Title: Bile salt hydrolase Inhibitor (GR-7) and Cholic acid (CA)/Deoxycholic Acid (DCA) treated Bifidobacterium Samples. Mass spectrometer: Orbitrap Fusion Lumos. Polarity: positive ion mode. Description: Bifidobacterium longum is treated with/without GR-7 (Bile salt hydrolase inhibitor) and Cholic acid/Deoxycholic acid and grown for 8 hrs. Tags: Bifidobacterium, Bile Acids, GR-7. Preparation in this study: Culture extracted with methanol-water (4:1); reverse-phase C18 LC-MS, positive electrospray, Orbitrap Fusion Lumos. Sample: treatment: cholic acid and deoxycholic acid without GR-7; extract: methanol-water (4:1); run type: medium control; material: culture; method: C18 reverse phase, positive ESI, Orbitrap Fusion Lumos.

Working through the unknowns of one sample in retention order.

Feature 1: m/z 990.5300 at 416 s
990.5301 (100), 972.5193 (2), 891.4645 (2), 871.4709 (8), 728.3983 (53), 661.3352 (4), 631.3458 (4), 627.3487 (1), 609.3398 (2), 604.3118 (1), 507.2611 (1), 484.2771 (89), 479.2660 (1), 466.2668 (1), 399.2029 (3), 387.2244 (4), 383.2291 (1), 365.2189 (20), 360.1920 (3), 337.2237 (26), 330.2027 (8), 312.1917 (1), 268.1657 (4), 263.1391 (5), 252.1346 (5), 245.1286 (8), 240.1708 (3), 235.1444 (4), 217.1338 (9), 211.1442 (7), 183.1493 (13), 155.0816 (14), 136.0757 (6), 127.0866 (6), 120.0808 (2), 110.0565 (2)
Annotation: Ion C50H72N9O12+, likely [M+H]+ of C50H71N9O12; structure open. Estimated probability 0.80.
Peak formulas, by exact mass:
- m/z 127.0866 C6H11N2O+
- m/z 136.0757 C8H10NO+
- m/z 155.0816 C7H11N2O2+
- m/z 183.1493 C10H19N2O+
- m/z 211.1442 C11H19N2O2+
- m/z 217.1338 C13H17N2O+
- m/z 235.1444 C13H19N2O2+
- m/z 245.1286 C14H17N2O2+
- m/z 252.1346 C12H18N3O3+
- m/z 263.1391 C14H19N2O3+
- m/z 268.1657 C13H22N3O3+
- m/z 337.2237 C17H29N4O3+
- m/z 871.4709 C46H63N8O9+
- m/z 990.5301 precursor

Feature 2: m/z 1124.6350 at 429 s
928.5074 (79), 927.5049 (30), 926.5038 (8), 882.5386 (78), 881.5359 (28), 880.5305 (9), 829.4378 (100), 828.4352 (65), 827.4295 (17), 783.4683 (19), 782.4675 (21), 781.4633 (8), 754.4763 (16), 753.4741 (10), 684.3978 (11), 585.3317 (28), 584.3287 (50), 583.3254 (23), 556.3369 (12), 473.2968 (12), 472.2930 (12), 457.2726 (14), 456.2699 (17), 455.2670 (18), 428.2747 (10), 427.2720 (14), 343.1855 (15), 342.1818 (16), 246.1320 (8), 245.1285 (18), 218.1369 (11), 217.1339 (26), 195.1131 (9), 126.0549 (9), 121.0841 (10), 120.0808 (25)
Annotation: Fragments with one fitting formula: 126.0549 C6H8NO2+, 120.0808 C8H10N+. Possible markers: 120.0808 (phenylalanine immonium). No formula scored well. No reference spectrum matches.

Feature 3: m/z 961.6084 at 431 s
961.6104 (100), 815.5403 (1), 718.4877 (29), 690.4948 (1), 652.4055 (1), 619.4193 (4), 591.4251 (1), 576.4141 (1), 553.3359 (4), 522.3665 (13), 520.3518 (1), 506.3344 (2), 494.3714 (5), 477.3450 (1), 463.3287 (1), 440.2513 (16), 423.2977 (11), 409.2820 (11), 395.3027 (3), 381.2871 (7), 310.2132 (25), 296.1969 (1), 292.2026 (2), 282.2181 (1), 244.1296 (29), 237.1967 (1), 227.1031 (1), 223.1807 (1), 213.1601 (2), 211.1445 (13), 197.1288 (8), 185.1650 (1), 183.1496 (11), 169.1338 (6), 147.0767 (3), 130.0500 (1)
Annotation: Ion formula probably C47H81N10O11+. Estimated probability 0.59.
Peak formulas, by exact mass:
- m/z 130.0500 C5H8NO3+
- m/z 147.0767 C5H11N2O3+
- m/z 169.1338 C9H17N2O+
- m/z 183.1496 C10H19N2O+
- m/z 185.1650 C10H21N2O+
- m/z 197.1288 C10H17N2O2+
- m/z 211.1445 C11H19N2O2+
- m/z 213.1601 C11H21N2O2+
- m/z 282.2181 C15H28N3O2+
- m/z 292.2026 C16H26N3O2+
- m/z 310.2132 C16H28N3O3+
- m/z 381.2871 C22H39NO4+•
- m/z 395.3027 C23H41NO4+•
- m/z 409.2820 C22H33N8+
- m/z 423.2977 C23H35N8+
- m/z 494.3714 C27H44N9+
- m/z 961.6104 precursor

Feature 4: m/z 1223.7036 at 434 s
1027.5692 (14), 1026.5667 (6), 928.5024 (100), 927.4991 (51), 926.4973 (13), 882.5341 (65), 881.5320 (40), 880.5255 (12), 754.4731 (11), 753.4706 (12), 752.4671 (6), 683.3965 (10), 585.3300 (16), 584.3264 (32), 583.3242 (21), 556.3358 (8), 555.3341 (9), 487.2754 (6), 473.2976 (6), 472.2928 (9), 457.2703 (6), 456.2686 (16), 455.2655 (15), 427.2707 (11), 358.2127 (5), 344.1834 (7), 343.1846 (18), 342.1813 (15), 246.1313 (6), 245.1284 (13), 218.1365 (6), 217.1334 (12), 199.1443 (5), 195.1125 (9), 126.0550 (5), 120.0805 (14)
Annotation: Fragments with one fitting formula: 126.0550 C6H8NO2+, 120.0805 C8H10N+. No formula scored well. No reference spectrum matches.

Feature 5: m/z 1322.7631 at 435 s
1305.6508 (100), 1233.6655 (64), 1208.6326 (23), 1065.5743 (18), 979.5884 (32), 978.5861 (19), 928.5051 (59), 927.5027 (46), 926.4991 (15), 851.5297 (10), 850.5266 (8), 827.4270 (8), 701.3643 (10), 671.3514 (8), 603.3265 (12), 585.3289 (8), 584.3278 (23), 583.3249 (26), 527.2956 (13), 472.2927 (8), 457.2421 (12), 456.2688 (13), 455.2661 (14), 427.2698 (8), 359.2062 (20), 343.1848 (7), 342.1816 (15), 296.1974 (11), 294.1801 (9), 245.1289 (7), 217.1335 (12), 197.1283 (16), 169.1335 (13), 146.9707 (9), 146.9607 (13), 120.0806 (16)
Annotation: Fragments with one fitting formula: 169.1335 C9H17N2O+, 120.0806 C8H10N+. Possible markers: 120.0806 (phenylalanine immonium). No formula scored well. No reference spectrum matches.

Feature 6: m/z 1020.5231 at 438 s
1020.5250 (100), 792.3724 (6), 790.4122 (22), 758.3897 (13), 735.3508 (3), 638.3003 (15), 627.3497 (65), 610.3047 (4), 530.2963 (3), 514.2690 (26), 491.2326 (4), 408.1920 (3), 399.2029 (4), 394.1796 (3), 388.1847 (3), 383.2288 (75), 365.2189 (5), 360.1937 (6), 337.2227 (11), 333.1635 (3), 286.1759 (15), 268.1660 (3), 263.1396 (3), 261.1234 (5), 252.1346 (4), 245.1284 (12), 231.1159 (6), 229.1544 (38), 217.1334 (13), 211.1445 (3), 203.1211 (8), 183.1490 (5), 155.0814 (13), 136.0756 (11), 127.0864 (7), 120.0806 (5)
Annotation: Fragments with one fitting formula: 155.0814 C7H11N2O2+, 136.0756 C8H10NO+, 127.0864 C6H11N2O+, 120.0806 C8H10N+. Possible markers: 136.0756 (tyrosine immonium). No formula scored well. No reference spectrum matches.

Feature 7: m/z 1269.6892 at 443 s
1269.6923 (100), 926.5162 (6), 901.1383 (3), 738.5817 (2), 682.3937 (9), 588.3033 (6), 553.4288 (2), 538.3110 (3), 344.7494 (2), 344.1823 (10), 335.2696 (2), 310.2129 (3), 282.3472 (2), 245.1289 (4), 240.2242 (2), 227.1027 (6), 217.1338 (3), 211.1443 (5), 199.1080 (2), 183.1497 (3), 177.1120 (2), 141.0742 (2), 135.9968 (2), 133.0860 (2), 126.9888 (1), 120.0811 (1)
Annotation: Fragments with one fitting formula: 133.0860 C6H13O3+, 120.0811 C8H10N+. Possible markers: 133.0860 (polyethylene glycol unit), 120.0811 (phenylalanine immonium). No formula scored well. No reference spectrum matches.

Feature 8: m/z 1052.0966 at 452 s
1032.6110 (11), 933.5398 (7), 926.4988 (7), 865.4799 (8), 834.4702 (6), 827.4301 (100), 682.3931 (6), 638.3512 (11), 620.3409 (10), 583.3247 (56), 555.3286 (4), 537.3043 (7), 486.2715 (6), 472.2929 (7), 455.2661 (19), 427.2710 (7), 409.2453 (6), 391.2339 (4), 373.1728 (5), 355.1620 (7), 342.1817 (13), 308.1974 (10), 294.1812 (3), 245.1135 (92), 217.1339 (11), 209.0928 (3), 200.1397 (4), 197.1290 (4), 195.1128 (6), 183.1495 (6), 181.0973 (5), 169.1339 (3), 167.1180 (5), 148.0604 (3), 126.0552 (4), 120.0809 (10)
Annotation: Fragments with one fitting formula: 167.1180 C9H15N2O+, 120.0809 C8H10N+. No formula scored well. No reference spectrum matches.

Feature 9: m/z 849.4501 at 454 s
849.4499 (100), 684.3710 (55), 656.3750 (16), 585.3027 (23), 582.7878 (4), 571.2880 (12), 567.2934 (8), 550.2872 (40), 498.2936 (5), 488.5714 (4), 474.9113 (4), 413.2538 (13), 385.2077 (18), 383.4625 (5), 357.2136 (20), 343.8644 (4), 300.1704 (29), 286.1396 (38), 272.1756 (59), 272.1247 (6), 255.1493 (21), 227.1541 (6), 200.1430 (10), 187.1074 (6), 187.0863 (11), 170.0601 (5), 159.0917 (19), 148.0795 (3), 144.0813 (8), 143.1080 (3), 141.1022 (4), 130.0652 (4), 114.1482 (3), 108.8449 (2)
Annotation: Tentatively CCC(C)C(NC(=O)C(N)Cc1c[nH]c2ccccc12)C(=O)NC(CC(C)C)C(=O)NCC(=O)NC(CC(=O)O)C(=O)NC(C(=O)NC(Cc1ccccc1)C(=O)O)C(C)C or a related isomer (C43H60N8O10, [M+H]+). Likely class: Polypeptides. Estimated probability 0.52.
Peak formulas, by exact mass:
- m/z 130.0652 C9H8N+
- m/z 141.1022 C7H13N2O+
- m/z 144.0813 C10H10N+
- m/z 159.0917 C10H11N2+
- m/z 170.0601 C11H8NO+
- m/z 187.0863 C11H11N2O+
- m/z 187.1074 C8H15N2O3+
- m/z 200.1430 C14H18N+
- m/z 227.1541 C15H19N2+
- m/z 255.1493 C16H19N2O+
- m/z 272.1756 C16H22N3O+
- m/z 286.1396 C12H20N3O5+
- m/z 300.1704 C17H22N3O2+
- m/z 550.2872 C26H40N5O8+
- m/z 571.2880 C28H39N6O7+
- m/z 585.3027 C29H41N6O7+
- m/z 656.3750 C33H50N7O7+
- m/z 684.3710 C34H50N7O8+
- m/z 849.4499 precursor

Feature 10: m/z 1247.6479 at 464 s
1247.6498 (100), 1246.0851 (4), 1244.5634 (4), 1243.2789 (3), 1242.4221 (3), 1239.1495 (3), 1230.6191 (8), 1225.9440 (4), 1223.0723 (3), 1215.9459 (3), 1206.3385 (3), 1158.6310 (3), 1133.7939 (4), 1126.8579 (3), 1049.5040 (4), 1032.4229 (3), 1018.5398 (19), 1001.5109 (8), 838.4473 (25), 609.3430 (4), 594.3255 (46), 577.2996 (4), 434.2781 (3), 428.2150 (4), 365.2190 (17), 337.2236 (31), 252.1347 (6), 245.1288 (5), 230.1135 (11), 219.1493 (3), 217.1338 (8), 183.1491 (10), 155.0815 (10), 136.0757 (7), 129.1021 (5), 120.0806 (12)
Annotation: Neutral losses: NH3 to 1230.6191. Fragments with one fitting formula: 155.0815 C7H11N2O2+, 136.0757 C8H10NO+, 129.1021 C6H13N2O+, 120.0806 C8H10N+. Possible markers: 120.0806 (phenylalanine immonium). No formula scored well. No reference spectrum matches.

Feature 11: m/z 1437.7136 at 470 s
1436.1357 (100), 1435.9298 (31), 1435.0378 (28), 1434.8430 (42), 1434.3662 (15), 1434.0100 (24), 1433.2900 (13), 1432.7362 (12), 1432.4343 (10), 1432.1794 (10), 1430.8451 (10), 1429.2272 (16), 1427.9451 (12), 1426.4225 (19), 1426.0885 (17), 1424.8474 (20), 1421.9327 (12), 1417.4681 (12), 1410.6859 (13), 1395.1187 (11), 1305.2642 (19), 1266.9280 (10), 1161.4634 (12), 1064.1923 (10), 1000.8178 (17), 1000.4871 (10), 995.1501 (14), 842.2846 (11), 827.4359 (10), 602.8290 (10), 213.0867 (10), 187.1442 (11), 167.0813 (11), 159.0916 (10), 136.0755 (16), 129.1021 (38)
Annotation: Fragments with one fitting formula: 167.0813 C8H11N2O2+, 159.0916 C10H11N2+, 136.0755 C8H10NO+, 129.1021 C6H13N2O+. Possible markers: 136.0755 (tyrosine immonium). No formula scored well. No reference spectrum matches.

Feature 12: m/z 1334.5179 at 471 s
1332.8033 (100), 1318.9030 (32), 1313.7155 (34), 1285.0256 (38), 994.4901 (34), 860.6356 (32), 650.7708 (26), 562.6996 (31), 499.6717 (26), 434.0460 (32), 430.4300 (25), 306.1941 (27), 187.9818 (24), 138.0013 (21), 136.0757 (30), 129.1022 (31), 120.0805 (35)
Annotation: Fragments with one fitting formula: 136.0757 C8H10NO+, 129.1022 C6H13N2O+, 120.0805 C8H10N+. Possible markers: 136.0757 (tyrosine immonium), 120.0805 (phenylalanine immonium). No formula scored well. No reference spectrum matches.

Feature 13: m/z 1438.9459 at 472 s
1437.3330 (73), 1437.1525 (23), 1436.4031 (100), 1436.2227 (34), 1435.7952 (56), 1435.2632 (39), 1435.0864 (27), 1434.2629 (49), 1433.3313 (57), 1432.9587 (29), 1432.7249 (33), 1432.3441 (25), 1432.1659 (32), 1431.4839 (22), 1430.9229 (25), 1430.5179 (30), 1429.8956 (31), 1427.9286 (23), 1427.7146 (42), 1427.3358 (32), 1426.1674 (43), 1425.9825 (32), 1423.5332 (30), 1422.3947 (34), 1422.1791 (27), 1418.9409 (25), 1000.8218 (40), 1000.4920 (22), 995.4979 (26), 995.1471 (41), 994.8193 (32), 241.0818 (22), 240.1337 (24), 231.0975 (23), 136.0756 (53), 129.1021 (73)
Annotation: Neutral losses: HF to 1418.9409. Fragments with one fitting formula: 136.0756 C8H10NO+, 129.1021 C6H13N2O+. Possible markers: 136.0756 (tyrosine immonium). No formula scored well. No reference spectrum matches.

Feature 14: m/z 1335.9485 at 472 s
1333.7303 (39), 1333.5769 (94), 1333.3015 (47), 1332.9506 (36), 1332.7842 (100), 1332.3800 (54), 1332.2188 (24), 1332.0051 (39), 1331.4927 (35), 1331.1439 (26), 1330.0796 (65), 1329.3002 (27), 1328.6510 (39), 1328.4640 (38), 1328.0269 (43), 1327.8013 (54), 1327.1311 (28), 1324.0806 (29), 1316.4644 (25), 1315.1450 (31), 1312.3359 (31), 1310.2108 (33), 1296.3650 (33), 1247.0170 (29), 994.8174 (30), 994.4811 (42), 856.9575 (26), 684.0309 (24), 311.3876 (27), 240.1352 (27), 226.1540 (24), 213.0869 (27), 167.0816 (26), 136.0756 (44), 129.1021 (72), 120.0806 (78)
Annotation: Fragments with one fitting formula: 167.0816 C8H11N2O2+, 136.0756 C8H10NO+, 129.1021 C6H13N2O+, 120.0806 C8H10N+. Possible markers: 136.0756 (tyrosine immonium), 120.0806 (phenylalanine immonium). No formula scored well. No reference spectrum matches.

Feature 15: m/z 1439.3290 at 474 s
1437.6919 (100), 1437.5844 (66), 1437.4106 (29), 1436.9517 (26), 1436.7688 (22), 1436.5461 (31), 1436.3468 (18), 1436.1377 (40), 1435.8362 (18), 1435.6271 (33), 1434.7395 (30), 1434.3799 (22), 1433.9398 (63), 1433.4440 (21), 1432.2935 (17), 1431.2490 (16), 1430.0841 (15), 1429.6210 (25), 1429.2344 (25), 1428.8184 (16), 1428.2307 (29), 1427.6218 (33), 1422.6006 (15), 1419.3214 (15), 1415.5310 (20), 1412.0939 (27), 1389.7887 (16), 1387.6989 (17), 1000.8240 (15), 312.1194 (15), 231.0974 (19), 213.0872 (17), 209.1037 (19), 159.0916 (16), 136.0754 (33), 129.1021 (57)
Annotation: Neutral losses: HF to 1419.3214. Fragments with one fitting formula: 159.0916 C10H11N2+, 136.0754 C8H10NO+, 129.1021 C6H13N2O+. Possible markers: 159.0916 (tryptophan immonium), 136.0754 (tyrosine immonium). No formula scored well. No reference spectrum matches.

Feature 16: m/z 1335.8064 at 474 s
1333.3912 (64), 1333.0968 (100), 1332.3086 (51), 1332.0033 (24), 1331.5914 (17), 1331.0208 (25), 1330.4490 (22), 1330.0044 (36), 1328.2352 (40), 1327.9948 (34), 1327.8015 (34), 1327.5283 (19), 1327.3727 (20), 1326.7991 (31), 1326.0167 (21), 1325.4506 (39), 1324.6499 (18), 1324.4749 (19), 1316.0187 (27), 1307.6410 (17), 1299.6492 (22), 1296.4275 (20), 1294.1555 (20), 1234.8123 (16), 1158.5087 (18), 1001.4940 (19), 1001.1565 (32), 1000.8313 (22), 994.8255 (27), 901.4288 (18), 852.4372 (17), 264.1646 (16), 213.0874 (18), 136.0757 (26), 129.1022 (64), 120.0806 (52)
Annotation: Fragments with one fitting formula: 136.0757 C8H10NO+, 129.1022 C6H13N2O+, 120.0806 C8H10N+. Possible markers: 136.0757 (tyrosine immonium), 120.0806 (phenylalanine immonium). No formula scored well. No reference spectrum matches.
